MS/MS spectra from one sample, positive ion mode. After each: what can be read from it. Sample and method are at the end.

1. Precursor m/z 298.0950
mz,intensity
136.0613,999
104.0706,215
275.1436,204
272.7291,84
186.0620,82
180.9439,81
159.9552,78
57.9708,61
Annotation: Tentative composition C11H16N5O3S+. Retention time: 331 s. Energy setting: 35.
Annotated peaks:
- 186.0620: C5H8N5O3+
- 136.0613: C5H6N5+
- 104.0706: C4H10NO2+

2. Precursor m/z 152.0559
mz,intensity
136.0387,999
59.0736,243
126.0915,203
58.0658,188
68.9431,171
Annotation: Tentative composition C5H6N5O+. A better scan would help confirm this. The spectrum may be mixed. Retention time: 331 s. Energy setting: 35.
Annotated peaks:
- 136.0387: C5H4N4O+•

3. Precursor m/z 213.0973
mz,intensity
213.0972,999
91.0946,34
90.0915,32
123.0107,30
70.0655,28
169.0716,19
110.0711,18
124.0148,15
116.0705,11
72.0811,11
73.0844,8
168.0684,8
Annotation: Ion formula C7H18NO4S+; adduct and structure open. The selected precursor is its M+1 isotope peak. Retention time: 334 s. Energy setting: 35.

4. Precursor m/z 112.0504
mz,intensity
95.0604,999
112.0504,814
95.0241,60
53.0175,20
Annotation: Ion formula C4H6N3O+; adduct and structure open. A better scan would help confirm this. Some main peaks are unassigned, so the spectrum may be mixed. Retention time: 337 s. Energy setting: 35.

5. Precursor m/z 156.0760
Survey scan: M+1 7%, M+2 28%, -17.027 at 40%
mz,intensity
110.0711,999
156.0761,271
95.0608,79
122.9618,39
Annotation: Ion C6H10N3O2+, likely [M+H]+ of C6H9N3O2; structure open. Retention time: 337 s. Energy setting: 35.
Annotated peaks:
- 156.0761: C6H10N3O2+ precursor
- 110.0711: C5H8N3+
- 95.0608: C5H7N2+
Possible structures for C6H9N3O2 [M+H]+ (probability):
- histidine, NC(Cc1c[nH]cn1)C(=O)O 0.32
- 3-(1-Pyrazolyl)-alanine, NC(Cn1cccn1)C(=O)O 0.05
- Cc1ncc(N)n1CC(=O)O (in silico) 0.03
- something else 0.60

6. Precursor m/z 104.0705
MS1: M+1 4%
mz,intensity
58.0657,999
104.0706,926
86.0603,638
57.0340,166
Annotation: Likely 3-aminoisobutanoic acid, CC(CN)C(=O)O (C4H9NO2, [M+H]+). Retention time: 343 s. Energy setting: 35.
Annotated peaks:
- 104.0706: C4H10NO2+ precursor
- 86.0603: C4H8NO+
- 58.0657: C3H8N+
- 57.0340: C3H5O+
Possible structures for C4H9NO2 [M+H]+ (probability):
- 3-aminoisobutanoic acid, CC(CN)C(=O)O 0.70
- something else 0.30

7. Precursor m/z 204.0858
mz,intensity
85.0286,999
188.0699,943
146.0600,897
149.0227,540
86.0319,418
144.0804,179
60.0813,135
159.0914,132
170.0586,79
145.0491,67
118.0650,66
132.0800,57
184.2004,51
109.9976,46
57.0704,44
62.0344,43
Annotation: Ion formula C8H14NO5+; adduct and structure open. Another ion of the same compound would help confirm this. Some main peaks are unassigned, so the spectrum may be mixed. The spectrum may be mixed. Retention time: 347 s. Energy setting: 35.

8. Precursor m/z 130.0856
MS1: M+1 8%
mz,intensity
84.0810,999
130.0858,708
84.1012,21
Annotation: Ion C6H12NO2+, likely [M+H]+ of C6H11NO2; structure open. Retention time: 353 s. Energy setting: 35.
Annotated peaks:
- 130.0858: C6H12NO2+ precursor
- 84.0810: C5H10N+

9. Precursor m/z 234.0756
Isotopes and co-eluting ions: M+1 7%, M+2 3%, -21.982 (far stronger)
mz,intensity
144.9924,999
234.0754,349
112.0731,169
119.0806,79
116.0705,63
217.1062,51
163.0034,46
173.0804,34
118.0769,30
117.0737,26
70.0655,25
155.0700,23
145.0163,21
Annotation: Ion C7H17NNaO4S+, likely [M+Na]+ of C7H17NO4S; structure open. Retention time: 353 s. Energy setting: 35.
Annotated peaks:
- 234.0754: C7H17NNaO4S+ precursor
- 163.0034: C3H8NaO4S+
- 144.9924: C3H6NaO3S+
- 116.0705: C5H10NO2+
- 112.0731: C4H11NNaO+
Possible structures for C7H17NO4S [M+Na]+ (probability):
- C[N+](C)(CCO)CCCS(=O)(=O)[O-] 0.37
- CCN(CCO)CCCS(=O)(=O)O (in silico) 0.03
- something else 0.60

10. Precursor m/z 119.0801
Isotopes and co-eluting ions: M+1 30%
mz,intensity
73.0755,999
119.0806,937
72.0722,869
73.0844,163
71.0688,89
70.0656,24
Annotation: Losses from the precursor: CH2O2 to 73.0755. Small ions: 73.0755 C3H9N2+. No formula scored well. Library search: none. Retention time: 356 s. Energy setting: 35.

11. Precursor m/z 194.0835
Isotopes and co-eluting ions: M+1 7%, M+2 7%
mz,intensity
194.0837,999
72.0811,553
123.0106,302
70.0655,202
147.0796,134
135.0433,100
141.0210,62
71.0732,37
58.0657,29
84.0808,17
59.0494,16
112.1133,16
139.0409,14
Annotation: Tentative composition C7H16NO3S+. Retention time: 356 s. Energy setting: 35.
Annotated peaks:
- 194.0837: C7H16NO3S+ precursor
- 123.0106: C3H7O3S+
- 72.0811: C4H10N+
- 70.0655: C4H8N+
- 58.0657: C3H8N+

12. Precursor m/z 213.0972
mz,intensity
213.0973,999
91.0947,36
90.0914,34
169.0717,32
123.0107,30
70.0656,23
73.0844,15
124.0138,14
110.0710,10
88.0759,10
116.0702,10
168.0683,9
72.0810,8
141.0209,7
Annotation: Ion formula C7H18NO4S+; adduct and structure open. Likely class: Organic sulfonic acids and derivatives. The selected precursor is its M+1 isotope peak. Retention time: 360 s. Energy setting: 35.

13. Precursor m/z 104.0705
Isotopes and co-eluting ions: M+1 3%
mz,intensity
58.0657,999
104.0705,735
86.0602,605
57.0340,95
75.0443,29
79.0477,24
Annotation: Likely 3-aminoisobutanoic acid, CC(CN)C(=O)O (C4H9NO2, [M+H]+). Retention time: 372 s. Energy setting: 35.
Annotated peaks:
- 104.0705: C4H10NO2+ precursor
- 86.0602: C4H8NO+
- 58.0657: C3H8N+
- 57.0340: C3H5O+
Possible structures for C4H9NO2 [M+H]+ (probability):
- 3-aminoisobutanoic acid, CC(CN)C(=O)O 0.70
- something else 0.30

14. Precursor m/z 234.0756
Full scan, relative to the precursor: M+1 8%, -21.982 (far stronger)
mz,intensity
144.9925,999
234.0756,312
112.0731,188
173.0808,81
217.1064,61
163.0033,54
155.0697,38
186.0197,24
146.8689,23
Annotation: [M+Na]+ of C7H17NO4S; best candidate, uncertain: C[N+](C)(CCO)CCCS(=O)(=O)[O-]. Likely class: Organic sulfonic acids and derivatives. Retention time: 378 s. Energy setting: 35.
Annotated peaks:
- 234.0756: C7H17NNaO4S+ precursor
- 163.0033: C3H8NaO4S+
- 144.9925: C3H6NaO3S+
- 112.0731: C4H11NNaO+
Possible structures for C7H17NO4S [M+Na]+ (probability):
- C[N+](C)(CCO)CCCS(=O)(=O)[O-] 0.59
- something else 0.41

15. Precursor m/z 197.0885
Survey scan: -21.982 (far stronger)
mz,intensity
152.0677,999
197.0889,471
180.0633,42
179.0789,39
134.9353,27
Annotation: Ion C7H14N2NaO3+, likely [M+Na]+ of C7H14N2O3; structure open. A better scan would help confirm this. Retention time: 378 s. Energy setting: 35.
Annotated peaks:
- 197.0889: C7H14N2NaO3+ precursor
- 180.0633: C7H11NNaO3+
- 152.0677: C6H11NNaO2+
Possible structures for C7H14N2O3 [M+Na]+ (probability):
- N-epsilon-Formyl-L-lysine, NC(CCCCNC=O)C(=O)O 0.16
- something else 0.84

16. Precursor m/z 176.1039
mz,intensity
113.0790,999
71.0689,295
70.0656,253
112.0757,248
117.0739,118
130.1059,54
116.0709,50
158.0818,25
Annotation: Small ions: 116.0709 C5H10NO2+, 112.0757 C6H10NO+, 70.0656 C4H8N+. No formula scored well. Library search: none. The spectrum may be mixed. Retention time: 381 s. Energy setting: 35.

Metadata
Organism: Mus musculus
Instrument: Thermo Q Exactive Orbitrap
Treatment: 13C-glucose infusion of dam for 3 hours
Genotype: wild type dam
Material: fetal brain
Time: embryonic day 12
Health: normal pregnancy (euglycemic)
This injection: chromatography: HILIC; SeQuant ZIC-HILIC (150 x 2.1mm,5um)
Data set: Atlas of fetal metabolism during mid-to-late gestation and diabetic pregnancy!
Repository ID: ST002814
